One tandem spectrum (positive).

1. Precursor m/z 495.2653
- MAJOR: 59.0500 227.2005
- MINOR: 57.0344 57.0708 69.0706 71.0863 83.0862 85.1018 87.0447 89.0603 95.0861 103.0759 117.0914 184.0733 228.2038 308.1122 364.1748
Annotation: Small ions: 117.0914 C6H13O2+, 103.0759 C5H11O2+, 95.0861 C7H11+, 89.0603 C4H9O2+, 87.0447 C4H7O2+, 71.0863 C5H11+, 59.0500 C3H7O+, 57.0708 C4H9+, 57.0344 C3H5O+. Eluted at 55.5 min.

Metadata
Organism or sample type: Theonella swinhoei
Mass spectrometer: Q Exactive
Study design: Extracts of Theonella swinhoei (white chemotype) sponges from Israel and Japan were analysed by LC-MS to study production of theonellamide peptides. Runs cover whole sponge, separated cell fractions and different extraction or acquisition settings.
Preparation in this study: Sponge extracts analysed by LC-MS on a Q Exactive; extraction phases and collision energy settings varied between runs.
Project: Theonella swinhoei (white chemotype)
